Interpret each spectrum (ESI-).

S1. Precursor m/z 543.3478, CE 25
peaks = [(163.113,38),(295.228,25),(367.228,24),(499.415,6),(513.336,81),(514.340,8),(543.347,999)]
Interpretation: Mass differences fit CH2O to 513.336. Ranked ion formulas (unconfirmed): C36H47O4- 0.77. Top candidate: [M-H]- of C36H48O4. Assuming C36H47O4-: fragments: 513.336 C35H45O3-, 367.228 C24H31O3-, 295.228 C18H31O3-, 163.113 C11H15O-.

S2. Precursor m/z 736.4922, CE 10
peaks = [(89.023,44,"C3H5O3-"),(255.232,51,"C16H31O2-"),(301.217,164,"C20H29O2-"),(303.231,29),(736.488,999,"precursor")]
Interpretation: Likely formula C41H72NO8P ([M-H]-, ion C41H71NO8P-).

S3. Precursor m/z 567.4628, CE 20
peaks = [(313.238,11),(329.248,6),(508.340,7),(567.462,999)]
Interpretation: The ion is C34H63O6-. This scan alone may not settle the call.

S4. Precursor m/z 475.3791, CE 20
peaks = [(279.233,20,"C18H31O2-"),(430.376,9),(431.387,14,"C29H51O2- (CO2 lost)"),(457.368,19,"C30H49O3- (H2O lost)"),(475.379,999,"precursor")]
Interpretation: Likely formula C30H52O4 ([M-H]-, ion C30H51O4-).
Chance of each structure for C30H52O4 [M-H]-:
CCC(CCC(C)C1CCC2C3C(O)CC4CC(O)CCC4(C)C3CCC12C)C(C)CC(=O)O, p=0.08
CC(C)CCCC(C)C1CCC2(C)C3CCC(C(C)(C)C(=O)O)C(C)(CC(=O)O)C3CCC12C, p=0.04
CCC(CCC(C)C1CCC2C3CCC4CCCC(O)(O)C4(C)C3CCC12C)C(C)CC(=O)O, p=0.03
something else, p=0.85

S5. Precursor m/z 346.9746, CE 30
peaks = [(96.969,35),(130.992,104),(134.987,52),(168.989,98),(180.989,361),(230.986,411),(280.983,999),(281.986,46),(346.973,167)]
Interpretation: Reads as inorganic or metal-containing ion.

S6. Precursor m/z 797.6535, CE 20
peaks = [(78.959,18,"O3P-"),(122.985,16),(168.043,147,"C4H11NO4P-"),(279.233,20,"C18H31O2-"),(281.249,23,"C18H33O2-"),(283.264,145,"C18H35O2-"),(284.268,56),(305.249,425,"C20H33O2-"),(306.252,194),(307.264,26,"C20H35O2-"),(508.341,14),(797.653,999,"precursor")]
Interpretation: Likely the lipid SM 41:2;O2 (C46H91N2O6P, [M-H]-).

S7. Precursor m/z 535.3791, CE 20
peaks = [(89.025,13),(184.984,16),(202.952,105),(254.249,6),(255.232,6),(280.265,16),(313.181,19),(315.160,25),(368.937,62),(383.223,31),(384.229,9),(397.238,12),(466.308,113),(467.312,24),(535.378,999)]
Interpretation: Tentatively hyperforin, CC(C)=CCCC1(C)C(CC=C(C)C)CC2(CC=C(C)C)C(=O)C1(C(=O)C(C)C)C(=O)C(CC=C(C)C)=C2O or a related isomer (C35H52O4, [M-H]-).

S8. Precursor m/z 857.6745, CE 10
peaks = [(112.985,15),(796.580,16),(797.585,17),(797.653,397,"C46H90N2O6P- (C2H4O2 lost)"),(798.658,69),(857.676,999,"precursor")]
Interpretation: Likely formula C47H93N2O6P ([M+HCOO]-, ion C48H94N2O8P-). Class: Sphingolipids.

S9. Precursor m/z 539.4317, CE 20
peaks = [(158.072,6),(280.264,8),(465.395,5,"C29H53O4- (C3H6O2 lost)"),(521.420,18,"C32H57O5- (H2O lost)"),(539.431,999,"precursor")]
Interpretation: Ion formula probably C32H59O6-.

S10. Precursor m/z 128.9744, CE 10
peaks = [(84.938,74),(84.985,492,"C4H2Cl- (CO2 lost)"),(128.974,999,"precursor")]
Interpretation: Ion formula probably C5H2ClO2-. This scan alone may not settle the call.

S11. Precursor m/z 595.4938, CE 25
peaks = [(152.996,35),(241.012,7),(279.233,19,"C18H31O2-"),(313.238,8,"C18H33O4-"),(315.048,10),(315.254,34,"C18H35O4-"),(577.482,29,"C36H65O5- (H2O lost)"),(595.493,999,"precursor")]
Interpretation: Likely formula C36H68O6 ([M-H]-, ion C36H67O6-). Class: Fatty Acyls.

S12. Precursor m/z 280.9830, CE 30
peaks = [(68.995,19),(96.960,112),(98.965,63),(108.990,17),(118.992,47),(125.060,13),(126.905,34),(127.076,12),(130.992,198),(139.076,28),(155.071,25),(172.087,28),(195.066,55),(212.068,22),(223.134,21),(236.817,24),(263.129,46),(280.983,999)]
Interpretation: No confident match or formula.

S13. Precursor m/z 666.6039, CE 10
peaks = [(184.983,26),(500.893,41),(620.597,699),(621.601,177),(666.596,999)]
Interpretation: Mass differences fit CH2O2 to 620.597. Ranked ion formulas (unconfirmed): C41H80NO5- 0.70.

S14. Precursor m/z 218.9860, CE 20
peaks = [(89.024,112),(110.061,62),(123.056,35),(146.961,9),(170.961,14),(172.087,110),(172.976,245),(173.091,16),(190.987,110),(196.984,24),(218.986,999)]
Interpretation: No confident match or formula.

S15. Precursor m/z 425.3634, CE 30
peaks = [(363.363,189,"C25H47O- (CH2O3 lost)"),(364.366,36),(407.353,607,"C26H47O3- (H2O lost)"),(408.356,129),(425.363,999,"precursor")]
Interpretation: Likely formula C26H50O4 ([M-H]-, ion C26H49O4-).
Chance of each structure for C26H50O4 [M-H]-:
Hexacosanedioate, O=C(O)CCCCCCCCCCCCCCCCCCCCCCCCC(=O)O, p=0.30
2,2-bis(6-methylheptyl)decanedioic acid, CC(C)CCCCCC(CCCCCCCC(=O)O)(CCCCCC(C)C)C(=O)O, p=0.03
something else, p=0.67

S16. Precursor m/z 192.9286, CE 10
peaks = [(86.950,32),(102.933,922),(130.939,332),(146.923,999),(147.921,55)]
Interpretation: Reads as inorganic or metal-containing ion.

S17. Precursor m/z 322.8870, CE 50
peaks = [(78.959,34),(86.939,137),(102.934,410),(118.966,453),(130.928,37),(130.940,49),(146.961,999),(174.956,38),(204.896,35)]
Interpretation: Reads as inorganic or metal-containing ion.

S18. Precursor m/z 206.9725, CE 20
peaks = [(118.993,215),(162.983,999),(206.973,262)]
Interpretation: Mass differences fit CO2 to 162.983. Ranked ion formulas (unconfirmed): C6H5Cl2N2O2- 0.13.

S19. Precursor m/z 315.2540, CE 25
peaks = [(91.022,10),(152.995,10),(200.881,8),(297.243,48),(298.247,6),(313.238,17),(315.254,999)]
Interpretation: Tentatively 9,10-Dihydroxystearic acid, CCCCCCCCC(O)C(O)CCCCCCCC(=O)O or a related isomer (C18H36O4, [M-H]-).

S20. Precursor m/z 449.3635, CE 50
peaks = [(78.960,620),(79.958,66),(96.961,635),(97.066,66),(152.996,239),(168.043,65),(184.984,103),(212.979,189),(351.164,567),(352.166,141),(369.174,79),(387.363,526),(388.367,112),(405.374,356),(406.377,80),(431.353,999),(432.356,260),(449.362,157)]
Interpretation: The ion is C28H49O4-. Some main peaks are unassigned, so the spectrum may be mixed.

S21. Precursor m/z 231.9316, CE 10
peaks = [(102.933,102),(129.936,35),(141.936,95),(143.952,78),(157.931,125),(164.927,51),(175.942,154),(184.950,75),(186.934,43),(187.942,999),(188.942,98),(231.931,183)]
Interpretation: Reads as inorganic or metal-containing ion.

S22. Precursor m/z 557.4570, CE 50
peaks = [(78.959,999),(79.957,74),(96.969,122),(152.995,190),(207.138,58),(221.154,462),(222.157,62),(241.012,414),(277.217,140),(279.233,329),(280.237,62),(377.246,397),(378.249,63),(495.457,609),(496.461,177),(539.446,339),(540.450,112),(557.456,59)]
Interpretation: Likely formula C36H62O4 ([M-H]-, ion C36H61O4-).

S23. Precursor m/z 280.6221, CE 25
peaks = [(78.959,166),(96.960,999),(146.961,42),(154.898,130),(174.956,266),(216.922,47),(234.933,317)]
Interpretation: Reads as inorganic or metal-containing ion.

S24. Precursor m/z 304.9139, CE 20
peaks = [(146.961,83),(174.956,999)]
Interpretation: Reads as inorganic or metal-containing ion. This scan alone may not settle the call.

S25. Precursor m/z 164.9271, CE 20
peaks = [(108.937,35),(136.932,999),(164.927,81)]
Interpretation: Reads as inorganic or metal-containing ion.

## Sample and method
Study organism: Homo sapiens
Data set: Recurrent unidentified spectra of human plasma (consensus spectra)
